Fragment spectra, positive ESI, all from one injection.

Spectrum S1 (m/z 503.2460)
63.0283 3
68.0727 3
69.0696 5 C5H9+
71.0852 7 C5H11+
81.0693 5 C6H9+
83.0849 4
85.0277 9 C4H5O2+
97.1008 20 C7H13+
99.0431 4
99.0797 6 C6H11O+
107.0846 12 C8H11+
109.1007 4
109.8461 3
119.0846 5 C9H11+
121.1006 6 C9H13+
123.1154 4
125.0957 100 C8H13O+
127.0387 39 C6H7O3+
133.0853 4
143.1057 12 C8H15O2+
145.0481 7 C6H9O4+
151.1115 6 C10H15O+
164.0366 4
171.1178 4
174.7998 3
185.1148 6
191.1047 3
195.0014 11
231.1747 5
245.0644 6 C10H13O7+
255.0811 16
269.1367 6 C14H21O5+
295.1665 6
309.2418 4
380.4163 4
434.8344 4
ID: Ion C24H39O11+, likely [M+H]+ of C24H38O11; structure open. RT 20.6 min.

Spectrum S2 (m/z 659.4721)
69.0695 2
81.0694 5 C6H9+
83.0851 3
94.0644 3
95.0850 7 C7H11+
97.1006 3
105.0692 2
109.1007 4 C8H13+
111.1162 2
119.0849 4 C9H11+
121.1007 3
123.1160 3
133.1010 4
135.1159 2
142.0259 4
221.1897 4
238.2157 12 C15H28NO+
245.2252 9 C18H29+
250.2158 4 C16H28NO+
262.2162 6 C17H28NO+
262.2520 100 C18H32N+
264.2314 25 C17H30NO+
274.2513 3
280.2261 33 C17H30NO2+
290.2468 6 C19H32NO+
302.2450 2
316.2614 5
334.2168 4
334.2726 6 C21H36NO2+
344.2932 2
454.4384 13 C32H56N+
470.4343 11 C32H56NO+
472.4459 3
482.4338 43 C33H56NO+
500.4444 97 C33H58NO2+
518.4548 62 C33H60NO3+
ID: Probably PE-Cer 33:3;O3, C35H67N2O7P, as [M+H]+. RT 20.9 min.

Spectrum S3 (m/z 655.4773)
67.0538 13 C5H7+
69.0697 4 C5H9+
81.0694 20 C6H9+
83.0852 8 C6H11+
95.0850 28 C7H11+
96.0438 4 C5H6NO+
97.1008 6 C7H13+
109.1007 30 C8H13+
117.0695 6 C9H9+
123.1164 21 C9H15+
126.0309 14 C2H9NO3P+
131.0852 7 C10H11+
133.1003 5 C10H13+
138.0310 7 C3H9NO3P+
145.1001 6 C11H13+
159.1157 8 C12H15+
217.1952 6 C16H25+
235.2047 5 C16H27O+
243.2098 25 C18H27+
252.2312 19 C16H30NO+
258.2210 6 C18H28N+
260.2363 81 C18H30N+
264.2321 6 C17H30NO+
278.2469 33 C18H32NO+
294.2424 9 C18H32NO2+
316.2634 5 C21H34NO+
330.2779 15 C22H36NO+
332.2328 5
348.2884 67 C22H38NO2+
358.3094 17 C24H40NO+
466.4419 7
482.4330 10 C33H56NO+
484.4542 5
494.4341 43 C34H56NO+
512.4439 100 C34H58NO2+
530.4545 93 C34H60NO3+
ID: Ion C36H68N2O6P+, likely [M+H]+ of C36H67N2O6P; structure open. Class: Organic phosphoric acids and derivatives. A better scan would help confirm this. RT 21.0 min.

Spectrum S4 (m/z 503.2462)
85.0285 7 C4H5O2+
95.0855 5 C7H11+
97.0286 5 C5H5O2+
97.1006 14 C7H13+
99.0806 8 C6H11O+
109.0646 4 C7H9O+
109.1013 6 C8H13+
119.0858 5 C9H11+
121.1007 4 C9H13+
123.0805 5 C8H11O+
125.0957 78 C8H13O+
127.0386 33 C6H7O3+
133.0861 6 C6H13O3+
133.1009 6 C10H13+
134.9121 4
137.0959 5 C9H13O+
143.1061 12 C8H15O2+
145.0497 4 C6H9O4+
147.1168 4 C11H15+
151.1118 5 C10H15O+
159.1172 3 C12H15+
163.1116 5 C11H15O+
167.0561 3
176.9928 6
188.8931 3
195.0022 13
207.1205 4
213.1663 3
221.0974 5
231.1366 5 C15H19O2+
255.0832 13
309.2433 4
309.2772 14 C20H37O2+
333.3902 3
431.6624 4
503.2441 100 C24H39O11+ (precursor)
ID: Ion formula probably C24H39O11+. RT 21.0 min.

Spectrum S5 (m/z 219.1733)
159.1160 1 C12H15+ (loss of C3H8O)
173.1312 1 C13H17+ (loss of C2H6O)
200.9469 1
203.1425 2 C14H19O+ (loss of CH4)
204.0909 1
219.1737 100 C15H23O+ (precursor)
ID: Ion C15H23O+, likely [M+H]+ of C15H22O; structure open. RT 21.1 min.

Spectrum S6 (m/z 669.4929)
81.0694 37 C6H9+
83.0851 8 C6H11+
95.0851 24 C7H11+
96.0804 5 C6H10N+
97.1008 7 C7H13+
105.0696 6 C8H9+
109.1008 19 C8H13+
119.0850 8 C9H11+
121.1006 5 C9H13+
123.1162 11 C9H15+
126.0310 15 C2H9NO3P+
131.0851 13 C10H11+
133.1008 10 C10H13+
135.1166 7 C10H15+
145.1007 18 C11H13+
147.1163 8 C11H15+
159.1164 12 C12H15+
173.1317 12 C13H17+
175.1477 6 C13H19+
179.1790 17 C13H23+
187.1476 5 C14H19+
217.1939 5 C16H25+
231.2103 10 C17H27+
235.2039 8 C16H27O+
252.2314 35 C16H30NO+
257.2256 72 C19H29+
264.2323 6
272.2372 5 C19H30N+
274.2521 60 C19H32N+
278.2470 26 C18H32NO+
294.2410 6 C18H32NO2+
330.2784 9 C22H36NO+
348.2885 43 C22H38NO2+
508.4495 53 C35H58NO+
526.4598 100 C35H60NO2+
544.4703 86 C35H62NO3+
ID: A weak lead: PE-Cer 35:4;O2, C37H69N2O6P, [M+H]+. RT 21.2 min.

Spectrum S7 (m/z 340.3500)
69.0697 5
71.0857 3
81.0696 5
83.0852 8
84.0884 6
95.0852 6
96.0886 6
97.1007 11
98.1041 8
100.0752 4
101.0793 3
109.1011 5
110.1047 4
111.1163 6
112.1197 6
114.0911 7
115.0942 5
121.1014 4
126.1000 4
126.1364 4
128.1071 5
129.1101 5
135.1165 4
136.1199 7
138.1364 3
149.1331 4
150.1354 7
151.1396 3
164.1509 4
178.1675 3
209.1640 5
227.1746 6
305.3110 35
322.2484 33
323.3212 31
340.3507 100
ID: By mass alone: 135.1165 C10H15+, 114.0911 C6H12NO+, 111.1163 C8H15+, 109.1011 C8H13+, 100.0752 C5H10NO+, 97.1007 C7H13+, 95.0852 C7H11+, 83.0852 C6H11+, 81.0696 C6H9+, 71.0857 C5H11+, 69.0697 C5H9+. Formula: undetermined. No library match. RT 21.8 min.

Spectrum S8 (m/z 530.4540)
67.0539 13 C5H7+
79.0538 6 C6H7+
81.0695 19 C6H9+
82.0646 5 C5H8N+
83.0852 6 C6H11+
91.0538 4
95.0850 24 C7H11+
97.1007 5 C7H13+
105.0695 4 C8H9+
107.0850 5 C8H11+
109.1007 21 C8H13+
117.0695 7 C9H9+
119.0852 7 C9H11+
121.1009 5 C9H13+
123.1164 17 C9H15+
131.0852 10 C10H11+
133.1008 8 C10H13+
135.1164 4 C10H15+
145.1008 8 C11H13+
159.1164 10 C12H15+
215.1787 5 C16H23+
217.1947 7 C16H25+
231.2099 5 C17H27+
235.2050 8 C16H27O+
243.2100 23 C18H27+
252.2314 64 C16H30NO+
258.2214 5 C18H28N+
260.2365 100 C18H30N+
278.2470 27 C18H32NO+
316.2628 5 C21H34NO+
348.2888 11 C22H38NO2+
466.4402 8 C33H56N+ (loss of CH2O2 + H2O)
482.4330 10 C33H56NO+ (loss of CH4O2)
494.4353 8 C34H56NO+ (loss of 2 H2O)
512.4436 12 C34H58NO2+ (loss of H2O)
530.4558 9 C34H60NO3+ (precursor)
ID: Ion C34H60NO3+, likely [M+H]+ of C34H59NO3; structure open. Class: Fatty Acyls. RT 22.2 min.

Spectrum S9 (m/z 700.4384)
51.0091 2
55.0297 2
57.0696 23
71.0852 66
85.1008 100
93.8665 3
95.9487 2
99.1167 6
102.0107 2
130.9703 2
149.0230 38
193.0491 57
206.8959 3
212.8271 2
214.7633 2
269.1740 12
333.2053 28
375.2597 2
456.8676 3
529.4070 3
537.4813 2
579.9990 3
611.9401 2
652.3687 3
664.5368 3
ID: Formula candidates: C40H62NO9+ (76% of fragment height). The first would be C40H61NO9 as [M+H]+. If C40H62NO9+: main product ions: 333.2053 C20H29O4+, 269.1740 C15H25O4+, 193.0491 C10H9O4+, 149.0230 C8H5O3+, 99.1167 C7H15+, 85.1008 C6H13+, 71.0852 C5H11+, 57.0696 C4H9+. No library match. RT 22.3 min.

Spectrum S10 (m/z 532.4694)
67.0541 3
69.0700 3
81.0697 3
83.0856 3
91.0541 2
93.0696 3
94.0652 3
95.0856 5 C7H11+
97.1008 2
107.0860 3
109.1011 5 C8H13+
119.0860 5 C9H11+
121.1017 4 C9H13+
123.1173 4
133.1015 4
147.1171 3
193.1947 3
217.1957 2
235.2065 4
245.2271 3
250.2523 7 C17H32N+
252.2314 12 C16H30NO+
261.1849 2
262.2519 100 C18H32N+
280.2624 22 C18H34NO+
293.8487 2
298.0342 2
314.3902 2
323.2965 6
358.7661 2
375.2096 5
468.4538 15 C33H58N+ (loss of CH2O2 + H2O)
484.4482 11
496.4496 8 C34H58NO+ (loss of 2 H2O)
501.3480 3
514.4636 4
ID: A weak lead: Cer 34:4;O2, C34H61NO3, [M+H]+. RT 22.6 min.

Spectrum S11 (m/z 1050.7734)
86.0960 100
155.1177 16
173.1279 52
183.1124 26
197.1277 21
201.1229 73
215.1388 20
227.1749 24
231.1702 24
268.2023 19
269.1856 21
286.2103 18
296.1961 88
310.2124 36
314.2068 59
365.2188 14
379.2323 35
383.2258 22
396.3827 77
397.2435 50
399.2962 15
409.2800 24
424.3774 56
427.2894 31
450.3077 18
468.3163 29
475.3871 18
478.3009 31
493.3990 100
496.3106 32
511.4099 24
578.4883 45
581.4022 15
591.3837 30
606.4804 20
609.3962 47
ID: By mass alone: 173.1279 C8H17N2O2+, 155.1177 C8H15N2O+, 86.0960 C5H12N+. Formula: undetermined. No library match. RT 22.7 min.

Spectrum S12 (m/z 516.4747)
52.0335 1
63.8911 1
67.0543 4
81.0695 6 C6H9+
82.0651 3
82.9270 1
93.0696 2
95.0851 7 C7H11+
96.0806 4
109.1008 9 C8H13+
117.0697 3
119.0852 2
121.1007 2
123.1165 5 C9H15+
131.0856 4
133.1015 3
145.1011 5 C11H13+
149.1329 1
159.1164 7 C12H15+
178.9549 1
215.1783 2
217.1955 4
243.2101 11 C18H27+
248.2367 2
256.2626 20 C16H34NO+
260.2364 100 C18H30N+
264.2692 3
267.9303 1
278.2470 20 C18H32NO+
278.2834 1
330.1945 1
334.3108 2
352.3205 3
362.9271 1
498.4689 3
516.4749 4 C34H62NO2+ (precursor)
ID: Probably Cer 34:3;O2, C34H63NO3, as [M+H-H2O]+. RT 23.0 min.

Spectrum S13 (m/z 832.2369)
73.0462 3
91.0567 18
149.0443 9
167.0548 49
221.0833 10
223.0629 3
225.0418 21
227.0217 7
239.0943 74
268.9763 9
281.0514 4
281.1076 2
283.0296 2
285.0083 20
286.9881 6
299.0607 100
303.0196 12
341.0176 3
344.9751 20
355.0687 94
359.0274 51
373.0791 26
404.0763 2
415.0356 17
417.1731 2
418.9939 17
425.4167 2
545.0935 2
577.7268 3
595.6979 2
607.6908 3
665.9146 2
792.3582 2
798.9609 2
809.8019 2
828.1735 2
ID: Reads as siloxane background ion. RT 23.0 min.

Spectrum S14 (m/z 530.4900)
73.0098 5
81.0696 12 C6H9+
89.8709 4
94.0445 5
95.0851 11 C7H11+
109.1013 9 C8H13+
123.1166 4 C9H15+
131.0847 5 C10H11+
145.1013 11 C11H13+
146.8689 4
153.1730 5
169.9525 5
198.0397 4
200.9826 5
213.2421 5
230.0553 5
243.2099 8 C18H27+
246.0299 6
256.2638 9
260.2365 100 C18H30N+
270.2772 18
274.2524 8 C19H32N+
278.2483 20
314.7995 5
334.2366 5
374.7761 5
408.0335 5
452.5155 6
459.4995 5
506.0999 5
ID: Ion formula probably C35H64NO2+. RT 23.3 min.

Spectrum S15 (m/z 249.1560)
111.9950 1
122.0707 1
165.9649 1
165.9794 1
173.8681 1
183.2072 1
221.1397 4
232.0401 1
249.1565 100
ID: Composition C12H22N2NaO2+; not identified further. This ion alone may not settle the call. RT 24.1 min.

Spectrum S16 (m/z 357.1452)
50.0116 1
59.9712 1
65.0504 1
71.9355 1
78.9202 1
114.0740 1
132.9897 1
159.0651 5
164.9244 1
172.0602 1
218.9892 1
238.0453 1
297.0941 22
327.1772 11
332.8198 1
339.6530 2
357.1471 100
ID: By mass alone: 172.0602 C7H10NO4+, 159.0651 C7H11O4+. Formula: undetermined. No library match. RT 24.3 min.

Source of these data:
Source given for the study: environmental samples
Mass spectrometer: LTQ Orbitrap Elite
Sample metadata: material: bulk seawater dissolved organic matter; extract: solid phase extraction, PPL 200 mg
Dataset: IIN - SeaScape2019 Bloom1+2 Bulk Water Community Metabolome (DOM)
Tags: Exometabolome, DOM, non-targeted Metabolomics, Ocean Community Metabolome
